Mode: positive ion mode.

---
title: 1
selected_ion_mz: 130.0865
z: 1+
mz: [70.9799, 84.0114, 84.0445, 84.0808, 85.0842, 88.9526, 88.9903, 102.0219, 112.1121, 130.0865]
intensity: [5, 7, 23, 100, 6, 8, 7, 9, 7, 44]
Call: [M+H]+ of C6H11NO2; best candidate, uncertain: Pipecolic acid, O=C(O)C1CCCCN1. Likely class: Carboxylic acids and derivatives. A better scan would help confirm this. Estimated probability 0.59. RT = 14 s.
Peak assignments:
- 130.0865: C6H12NO2+ (precursor)
- 84.0808: C5H10N+
- 84.0445: C4H6NO+
Candidates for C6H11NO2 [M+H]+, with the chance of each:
- Pipecolic acid, O=C(O)C1CCCCN1 (0.59)
- other (0.41)

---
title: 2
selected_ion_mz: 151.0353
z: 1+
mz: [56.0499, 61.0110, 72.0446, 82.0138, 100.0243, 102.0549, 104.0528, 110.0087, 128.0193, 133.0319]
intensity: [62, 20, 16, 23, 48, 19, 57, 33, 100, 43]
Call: Probably not a sample metabolite as such: magnesium adduct ion, MgC5H7N2O2+. A better scan would help confirm this. Estimated probability 0.77. RT = 18 s

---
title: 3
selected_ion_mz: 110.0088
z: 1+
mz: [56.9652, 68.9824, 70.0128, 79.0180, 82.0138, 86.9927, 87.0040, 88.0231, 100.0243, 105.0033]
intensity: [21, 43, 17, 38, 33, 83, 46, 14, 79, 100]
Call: Probably not a sample metabolite as such: magnesium adduct ion, MgC3H4NO2+. Estimated probability 0.88. RT = 16 s

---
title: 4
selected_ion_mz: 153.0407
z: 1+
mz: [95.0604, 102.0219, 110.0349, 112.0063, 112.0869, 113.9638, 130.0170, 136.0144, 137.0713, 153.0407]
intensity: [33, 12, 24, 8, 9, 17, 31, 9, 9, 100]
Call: C5H5N4O2+; most likely C5H4N4O2 as [M+H]+. No structure assigned. RT = 29 s

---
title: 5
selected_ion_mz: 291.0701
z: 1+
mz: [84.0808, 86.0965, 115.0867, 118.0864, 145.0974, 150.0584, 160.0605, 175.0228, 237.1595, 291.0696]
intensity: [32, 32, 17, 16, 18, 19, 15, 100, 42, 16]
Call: C10H12N4NaO5+; most likely C10H12N4O5 as [M+Na]+. No structure assigned. A better scan would help confirm this. Estimated probability 0.82. RT = 28 s.
Peak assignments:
- 291.0696: C10H12N4NaO5+ (precursor)
- 175.0228: C5H4N4NaO2+
- 160.0605: C6H10NO4+
- 84.0808: C5H10N+
Candidates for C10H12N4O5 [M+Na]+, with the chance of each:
- O=c1[nH]c(=O)c2ncn(C3CC(O)C(CO)O3)c2[nH]1 (0.13)
- xanthosine, O=c1nc(O)c2c(ncn2C2CC(O)C(CO)O2)[nH]1 (0.04)
- other (0.83)

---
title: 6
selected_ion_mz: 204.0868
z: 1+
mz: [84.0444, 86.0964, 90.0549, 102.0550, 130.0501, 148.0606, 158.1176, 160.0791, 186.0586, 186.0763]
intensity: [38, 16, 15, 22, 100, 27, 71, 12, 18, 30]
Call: Tentatively 2-(propanoylamino)pentanedioic acid, CCC(=O)NC(CCC(=O)O)C(=O)O or a related isomer (C8H13NO5, [M+H]+). Likely class: Carboxylic acids and derivatives. Estimated probability 0.58. RT = 29 s.
Peak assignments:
- 186.0763: C8H12NO4+
- 148.0606: C5H10NO4+
- 130.0501: C5H8NO3+
- 102.0550: C4H8NO2+
- 90.0549: C3H8NO2+
- 86.0964: C5H12N+
- 84.0444: C4H6NO+
Candidates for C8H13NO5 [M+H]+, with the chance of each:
- 2-(propanoylamino)pentanedioic acid, CCC(=O)NC(CCC(=O)O)C(=O)O (0.41)
- other (0.59)

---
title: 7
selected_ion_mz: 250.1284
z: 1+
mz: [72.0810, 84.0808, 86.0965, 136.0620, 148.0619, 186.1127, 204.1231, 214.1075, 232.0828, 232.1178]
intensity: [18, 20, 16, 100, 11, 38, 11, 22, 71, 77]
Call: C10H20NO6+; most likely C10H19NO6 as [M+H]+. No structure assigned. Likely class: Carboxylic acids and derivatives. Estimated probability 0.88. RT = 21 s.
Peak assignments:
- 232.1178: C10H18NO5+
- 214.1075: C10H16NO4+
- 204.1231: C9H18NO4+
- 186.1127: C9H16NO3+
- 86.0965: C5H12N+
- 84.0808: C5H10N+
- 72.0810: C4H10N+
Candidates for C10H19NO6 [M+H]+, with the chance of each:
- CC(C)C(NCC(=O)C(O)C(O)CO)C(=O)O (0.20)
- CC(C)C(NCC1(O)OCC(O)C1O)C(=O)O (in silico) (0.06)
- other (0.74)

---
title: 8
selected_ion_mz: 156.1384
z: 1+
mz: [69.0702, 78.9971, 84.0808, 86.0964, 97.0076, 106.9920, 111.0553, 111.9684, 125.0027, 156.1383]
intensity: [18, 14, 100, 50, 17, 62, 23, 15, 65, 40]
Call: Composition C9H18NO+; not identified further. A better scan would help confirm this. Some main peaks are unassigned, so the spectrum may be mixed. RT = 29 s

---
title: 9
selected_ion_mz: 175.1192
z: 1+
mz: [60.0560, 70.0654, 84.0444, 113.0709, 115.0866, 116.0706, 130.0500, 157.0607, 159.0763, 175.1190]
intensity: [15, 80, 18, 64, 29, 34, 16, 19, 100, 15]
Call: [M+H]+ of C6H14N4O2, probably Arginine, NC(N)=NCCCC(N)C(=O)O. Likely class: Carboxylic acids and derivatives. Estimated probability 0.87. RT = 14 s.
Peak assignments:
- 175.1190: C6H15N4O2+ (precursor)
- 116.0706: C5H10NO2+ from *CCCC(N)C(=O)O
- 115.0866: C5H11N2O+
- 113.0709: C5H9N2O+
- 84.0444: C4H6NO+
- 70.0654: C4H8N+
Candidates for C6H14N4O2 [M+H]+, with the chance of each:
- Arginine, NC(N)=NCCCC(N)C(=O)O (0.87)
- other (0.13)

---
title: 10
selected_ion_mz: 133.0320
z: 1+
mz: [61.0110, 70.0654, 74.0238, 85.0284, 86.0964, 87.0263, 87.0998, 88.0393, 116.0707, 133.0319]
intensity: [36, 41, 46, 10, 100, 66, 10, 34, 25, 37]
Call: Neutral losses: CH2O2 to 87.0263. Small ions: 85.0284 C4H5O2+. RT = 19 s

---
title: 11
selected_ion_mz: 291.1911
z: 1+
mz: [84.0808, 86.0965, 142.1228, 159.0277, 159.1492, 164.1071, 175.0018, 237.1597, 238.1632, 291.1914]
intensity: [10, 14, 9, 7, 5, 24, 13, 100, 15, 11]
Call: Best ion formula, uncertain: C13H27N2O5+. Estimated probability 0.51. RT = 23 s.
Peak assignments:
- 291.1914: C13H27N2O5+ (precursor)
- 237.1597: C13H21N2O2+
- 164.1071: C10H14NO+
- 159.1492: C8H19N2O+
- 142.1228: C8H16NO+
- 86.0965: C5H12N+
- 84.0808: C5H10N+
Candidates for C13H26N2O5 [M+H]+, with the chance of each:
- CCC(=O)NCCCCCNCC(=O)C(O)C(O)CO (in silico) (0.13)
- other (0.87)

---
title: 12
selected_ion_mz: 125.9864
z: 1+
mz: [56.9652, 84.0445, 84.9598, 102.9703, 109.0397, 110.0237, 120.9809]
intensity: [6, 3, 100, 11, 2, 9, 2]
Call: Probably not a sample metabolite as such: calcium adduct ion, CaC3H4NO2+. Estimated probability 0.65. RT = 31 s

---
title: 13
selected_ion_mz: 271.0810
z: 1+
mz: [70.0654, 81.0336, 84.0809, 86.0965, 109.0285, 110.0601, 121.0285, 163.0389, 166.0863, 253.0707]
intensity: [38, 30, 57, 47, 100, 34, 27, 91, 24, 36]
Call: Neutral losses: H2O to 253.0707, C6H10O5 to 109.0285. Small ions: 110.0601 C6H8NO+, 109.0285 C6H5O2+, 84.0809 C5H10N+, 81.0336 C5H5O+, 70.0654 C4H8N+. Often a marker: 84.0809 (lysine or pipecolate immonium), 70.0654 (proline immonium); isomers are possible. RT = 25 s

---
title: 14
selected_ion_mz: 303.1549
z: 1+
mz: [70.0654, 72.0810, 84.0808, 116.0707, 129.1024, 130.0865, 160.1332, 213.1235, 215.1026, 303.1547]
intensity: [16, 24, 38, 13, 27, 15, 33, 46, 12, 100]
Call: Best ion formula, uncertain: C13H23N2O6+. The call may need more than this one scan. Estimated probability 0.65. RT = 15 s.
Peak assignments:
- 303.1547: C13H23N2O6+ (precursor)
- 215.1026: C9H15N2O4+
- 213.1235: C10H17N2O3+
- 160.1332: C8H18NO2+
- 130.0865: C6H12NO2+
- 129.1024: C6H13N2O+
- 116.0707: C5H10NO2+
- 84.0808: C5H10N+
- 72.0810: C4H10N+
- 70.0654: C4H8N+
Candidates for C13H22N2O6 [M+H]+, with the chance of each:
- Mycosporine glutaminol, COC1=C(NC(CO)CCC(N)=O)CC(O)(CO)CC1=O (0.39)
- Mycosporine-ornithine, COC1=C(NCCCC(N)C(=O)O)CC(O)(CO)CC1=O (0.04)
- other (0.57)

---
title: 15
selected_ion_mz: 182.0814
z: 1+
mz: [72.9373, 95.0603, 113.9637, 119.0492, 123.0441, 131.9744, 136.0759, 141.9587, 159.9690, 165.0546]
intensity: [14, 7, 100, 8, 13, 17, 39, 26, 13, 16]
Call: Composition C9H12NO3+; not identified further. Some main peaks are unassigned, so the spectrum may be mixed. RT = 29 s

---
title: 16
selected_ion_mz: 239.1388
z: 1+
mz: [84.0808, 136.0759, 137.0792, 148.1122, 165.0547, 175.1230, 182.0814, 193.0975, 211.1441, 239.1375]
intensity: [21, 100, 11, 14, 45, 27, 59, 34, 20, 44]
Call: Best ion formula, uncertain: C12H19N2O3+. A better scan would help confirm this. Estimated probability 0.87. RT = 27 s.
Peak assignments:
- 239.1375: C12H19N2O3+ (precursor)
- 211.1441: C11H19N2O2+
- 193.0975: C10H13N2O2+
- 182.0814: C9H12NO3+
- 175.1230: C11H15N2+
- 165.0547: C9H9O3+
- 148.1122: C10H14N+
- 136.0759: C8H10NO+
- 84.0808: C5H10N+

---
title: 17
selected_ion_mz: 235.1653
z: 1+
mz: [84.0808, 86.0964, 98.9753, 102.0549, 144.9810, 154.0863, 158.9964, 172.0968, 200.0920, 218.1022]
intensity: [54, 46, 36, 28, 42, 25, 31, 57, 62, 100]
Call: C10H23N2O4+; most likely C10H22N2O4 as [M+H]+. No structure assigned. A better scan would help confirm this. Estimated probability 0.86. RT = 15 s.
Peak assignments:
- 172.0968: C8H14NO3+
- 154.0863: C8H12NO2+
- 102.0549: C4H8NO2+
- 86.0964: C5H12N+
- 84.0808: C5H10N+
Candidates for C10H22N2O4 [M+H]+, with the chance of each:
- 1-(5-aminopentylamino)-3,4,5-trihydroxypentan-2-one, NCCCCCNCC(=O)C(O)C(O)CO (0.27)
- other (0.73)

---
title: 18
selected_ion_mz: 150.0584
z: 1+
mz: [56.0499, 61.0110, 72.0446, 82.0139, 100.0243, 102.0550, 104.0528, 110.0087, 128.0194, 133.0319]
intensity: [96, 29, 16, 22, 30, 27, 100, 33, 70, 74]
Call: [M+H]+ of C5H11NO2S, probably Methionine, CSCCC(N)C(=O)O. Likely class: Carboxylic acids and derivatives. Estimated probability 0.78. RT = 17 s.
Peak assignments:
- 133.0319: C5H9O2S+
- 104.0528: C4H10NS+
- 102.0550: C4H8NO2+
- 72.0446: C3H6NO+
- 61.0110: C2H5S+
- 56.0499: C3H6N+
Candidates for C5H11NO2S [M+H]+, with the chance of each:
- Methionine, CSCCC(N)C(=O)O (0.78)
- other (0.22)

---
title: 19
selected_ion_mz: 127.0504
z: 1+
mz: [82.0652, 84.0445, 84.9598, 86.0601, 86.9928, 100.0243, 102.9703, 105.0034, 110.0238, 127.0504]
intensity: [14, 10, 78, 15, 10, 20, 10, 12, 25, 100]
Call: [M+H]+ of C5H6N2O2, probably Thymine, Cc1cnc(O)nc1O. Some main peaks are unassigned, so the spectrum may be mixed. RT = 25 s

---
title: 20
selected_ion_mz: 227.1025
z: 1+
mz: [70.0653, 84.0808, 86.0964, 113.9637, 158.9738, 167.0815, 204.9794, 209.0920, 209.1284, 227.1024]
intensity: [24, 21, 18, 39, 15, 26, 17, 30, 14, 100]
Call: C10H15N2O4+; most likely C10H14N2O4 as [M+H]+. No structure assigned. Estimated probability 0.75. RT = 29 s.
Peak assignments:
- 227.1024: C10H15N2O4+ (precursor)
- 209.0920: C10H13N2O3+
- 167.0815: C8H11N2O2+
- 86.0964: C5H12N+
- 84.0808: C5H10N+
- 70.0653: C4H8N+
Candidates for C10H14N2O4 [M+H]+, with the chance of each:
- O=C(O)CCC1C=NC(CCC(=O)O)C=N1 (0.11)
- other (0.89)

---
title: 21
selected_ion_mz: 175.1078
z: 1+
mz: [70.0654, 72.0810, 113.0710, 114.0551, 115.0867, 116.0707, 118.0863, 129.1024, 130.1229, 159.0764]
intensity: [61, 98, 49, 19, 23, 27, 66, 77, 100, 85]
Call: Likely Gly-Val, CC(C)C(NC(=O)CN)C(=O)O or a close isomer (C7H14N2O3, [M+H]+). Likely class: Carboxylic acids and derivatives. Estimated probability 0.84. RT = 22 s.
Peak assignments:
- 159.0764: C6H11N2O3+
- 129.1024: C6H13N2O+
- 118.0863: C5H12NO2+
- 116.0707: C5H10NO2+
- 115.0867: C5H11N2O+
- 114.0551: C5H8NO2+
- 113.0710: C5H9N2O+
- 72.0810: C4H10N+
- 70.0654: C4H8N+
Candidates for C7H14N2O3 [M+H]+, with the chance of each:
- Gly-Val, CC(C)C(NC(=O)CN)C(=O)O (0.84)
- other (0.16)

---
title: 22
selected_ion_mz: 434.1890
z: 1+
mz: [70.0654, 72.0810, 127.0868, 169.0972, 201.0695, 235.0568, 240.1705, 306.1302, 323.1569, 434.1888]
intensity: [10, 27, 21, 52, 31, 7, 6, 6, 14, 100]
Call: C17H32N5O4S2+; most likely C17H31N5O4S2 as [M+H]+. No structure assigned. Likely class: Carboxylic acids and derivatives. Estimated probability 0.87. RT = 24 s.
Peak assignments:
- 434.1888: C17H32N5O4S2+ (precursor)
- 323.1569: C12H27N4O2S2+
- 306.1302: C12H24N3O2S2+
- 240.1705: C12H22N3O2+
- 169.0972: C8H13N2O2+
- 127.0868: C6H11N2O+
- 72.0810: C4H10N+
- 70.0654: C4H8N+

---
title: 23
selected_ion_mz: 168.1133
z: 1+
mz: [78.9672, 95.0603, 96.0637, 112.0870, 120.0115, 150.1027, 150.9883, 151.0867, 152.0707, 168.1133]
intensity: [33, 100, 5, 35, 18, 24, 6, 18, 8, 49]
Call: Tentatively N-[2-(1H-imidazol-5-yl)ethyl]propanamide, CCC(=O)NCCc1cnc[nH]1 or a related isomer (C8H13N3O, [M+H]+). This structure is predicted, not taken from a compound database. Likely class: Azoles. Estimated probability 0.71. RT = 20 s.
Peak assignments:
- 168.1133: C8H14N3O+ (precursor)
- 151.0867: C8H11N2O+
- 150.1027: C8H12N3+
- 112.0870: C5H10N3+
- 95.0603: C5H7N2+
Candidates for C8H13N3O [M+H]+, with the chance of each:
- N-[2-(1H-imidazol-5-yl)ethyl]propanamide, CCC(=O)NCCc1cnc[nH]1 (in silico) (0.71)
- other (0.29)

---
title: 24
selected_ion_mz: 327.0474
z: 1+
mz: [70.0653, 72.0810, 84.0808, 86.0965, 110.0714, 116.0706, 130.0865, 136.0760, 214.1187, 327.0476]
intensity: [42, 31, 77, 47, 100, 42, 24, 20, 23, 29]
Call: Small ions: 136.0760 C8H10NO+, 116.0706 C5H10NO2+, 110.0714 C5H8N3+, 86.0965 C5H12N+, 84.0808 C5H10N+, 72.0810 C4H10N+, 70.0653 C4H8N+. Often a marker: 136.0760 (tyrosine immonium), 110.0714 (histidine immonium), 86.0965 (leucine or isoleucine immonium); isomers are possible. RT = 26 s

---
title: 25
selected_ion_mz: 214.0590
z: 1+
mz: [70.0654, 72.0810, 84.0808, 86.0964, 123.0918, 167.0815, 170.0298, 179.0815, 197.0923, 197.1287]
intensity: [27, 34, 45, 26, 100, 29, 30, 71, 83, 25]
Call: Best ion formula, uncertain: C6H13KN3O3+. A better scan would help confirm this. Some main peaks are unassigned, so the spectrum may be mixed. RT = 16 s

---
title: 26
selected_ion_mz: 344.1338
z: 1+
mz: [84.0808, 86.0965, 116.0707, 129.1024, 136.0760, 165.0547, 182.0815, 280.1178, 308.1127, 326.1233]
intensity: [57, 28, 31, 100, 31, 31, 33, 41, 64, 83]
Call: Composition C15H22NO8+; not identified further. Likely class: Carboxylic acids and derivatives. Estimated probability 1.00. RT = 21 s.
Peak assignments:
- 326.1233: C15H20NO7+
- 308.1127: C15H18NO6+
- 280.1178: C14H18NO5+
- 182.0815: C9H12NO3+
- 165.0547: C9H9O3+
- 136.0760: C8H10NO+
- 116.0707: C5H10NO2+
- 86.0965: C5H12N+
- 84.0808: C5H10N+

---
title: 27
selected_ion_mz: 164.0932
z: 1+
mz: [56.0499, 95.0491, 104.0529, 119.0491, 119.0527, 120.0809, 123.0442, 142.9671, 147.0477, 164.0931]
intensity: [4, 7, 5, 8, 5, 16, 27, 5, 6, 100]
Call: Best ion formula, uncertain: C7H10N5+. The call may need more than this one scan. RT = 27 s

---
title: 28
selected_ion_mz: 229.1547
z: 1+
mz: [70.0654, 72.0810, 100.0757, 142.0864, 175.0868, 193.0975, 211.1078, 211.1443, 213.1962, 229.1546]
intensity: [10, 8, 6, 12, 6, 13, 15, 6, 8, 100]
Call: Composition C11H21N2O3+; not identified further. Likely class: Carboxylic acids and derivatives. A better scan would help confirm this. Estimated probability 0.98. RT = 23 s.
Peak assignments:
- 229.1546: C11H21N2O3+ (precursor)
- 211.1443: C11H19N2O2+
- 142.0864: C7H12NO2+
- 100.0757: C5H10NO+
- 72.0810: C4H10N+
- 70.0654: C4H8N+

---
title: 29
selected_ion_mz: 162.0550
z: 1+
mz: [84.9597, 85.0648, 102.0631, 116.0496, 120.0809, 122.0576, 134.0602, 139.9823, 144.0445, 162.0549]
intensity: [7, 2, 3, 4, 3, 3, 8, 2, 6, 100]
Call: C9H8NO2+; most likely C9H7NO2 as [M+H]+. No structure assigned. RT = 32 s

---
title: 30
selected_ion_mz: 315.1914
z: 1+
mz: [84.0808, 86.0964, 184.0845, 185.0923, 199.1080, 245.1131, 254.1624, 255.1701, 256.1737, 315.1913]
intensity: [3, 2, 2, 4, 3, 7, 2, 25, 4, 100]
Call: Neutral losses: C2H4O2 to 255.1701. Small ions: 86.0964 C5H12N+, 84.0808 C5H10N+. Ranked ion formulas (unconfirmed): C15H27N2O5+, score 0.44. RT = 25 s

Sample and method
Source: Homo sapiens
Mass spectrometer: Q Exactive
Preparation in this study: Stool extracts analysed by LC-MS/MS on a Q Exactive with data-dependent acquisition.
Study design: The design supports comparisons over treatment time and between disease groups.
Sample metadata: time: week 2; material: feces; clinical group: Crohn's disease
Project: Untargeted Metabolomics Samples UCSD
